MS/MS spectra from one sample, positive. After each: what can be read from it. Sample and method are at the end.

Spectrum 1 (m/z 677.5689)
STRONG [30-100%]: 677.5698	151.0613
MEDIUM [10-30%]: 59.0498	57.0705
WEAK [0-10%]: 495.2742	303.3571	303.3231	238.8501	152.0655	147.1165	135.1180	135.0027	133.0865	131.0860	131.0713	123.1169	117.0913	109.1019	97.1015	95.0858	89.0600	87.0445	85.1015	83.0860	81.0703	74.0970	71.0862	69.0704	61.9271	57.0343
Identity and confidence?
Small ions: 133.0865 C6H13O3+, 117.0913 C6H13O2+, 97.1015 C7H13+, 89.0600 C4H9O2+, 85.1015 C6H13+, 83.0860 C6H11+, 74.0970 C4H12N+, 71.0862 C5H11+, 69.0704 C5H9+, 59.0498 C3H7O+. No confident formula. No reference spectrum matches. tR 12.0 min.

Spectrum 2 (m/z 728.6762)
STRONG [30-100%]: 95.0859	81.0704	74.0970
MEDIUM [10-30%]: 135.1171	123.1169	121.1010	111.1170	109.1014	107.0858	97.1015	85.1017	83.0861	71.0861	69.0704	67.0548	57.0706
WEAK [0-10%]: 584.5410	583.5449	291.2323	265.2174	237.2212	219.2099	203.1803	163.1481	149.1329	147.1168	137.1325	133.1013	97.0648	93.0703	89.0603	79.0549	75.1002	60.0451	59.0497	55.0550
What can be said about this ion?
Formula candidates: C44H90NO6+ 0.90. Under C44H90NO6+: fragments: 265.2174 C17H29O2+, 237.2212 C16H29O+, 163.1481 C12H19+, 149.1329 C11H17+, 147.1168 C11H15+, 137.1325 C10H17+, 135.1171 C10H15+, 133.1013 C10H13+, 123.1169 C9H15+, 121.1010 C9H13+, 111.1170 C8H15+, 109.1014 C8H13+, 107.0858 C8H11+, 97.1015 C7H13+, 95.0859 C7H11+, 93.0703 C7H9+, 85.1017 C6H13+, 83.0861 C6H11+, 81.0704 C6H9+, 71.0861 C5H11+, 69.0704 C5H9+, 67.0548 C5H7+, 59.0497 C3H7O+, 57.0706 C4H9+, 55.0550 C4H7+. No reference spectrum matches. tR 12.0 min.

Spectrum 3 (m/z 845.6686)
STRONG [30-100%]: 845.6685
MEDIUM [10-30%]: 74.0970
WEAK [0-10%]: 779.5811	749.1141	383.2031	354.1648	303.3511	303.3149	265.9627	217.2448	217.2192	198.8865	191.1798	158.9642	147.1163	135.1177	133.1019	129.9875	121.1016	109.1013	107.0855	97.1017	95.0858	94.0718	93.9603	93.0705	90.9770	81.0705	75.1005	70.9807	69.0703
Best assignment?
Small ions: 121.1016 C9H13+, 109.1013 C8H13+, 107.0855 C8H11+, 97.1017 C7H13+, 95.0858 C7H11+, 93.0705 C7H9+, 81.0705 C6H9+, 74.0970 C4H12N+, 69.0703 C5H9+. No confident formula. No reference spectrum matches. tR 11.9 min.

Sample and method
Acquired on: Q Exactive HF
Run type: blank
Title: Tuebingen Forest Soil Meta-Metabolome
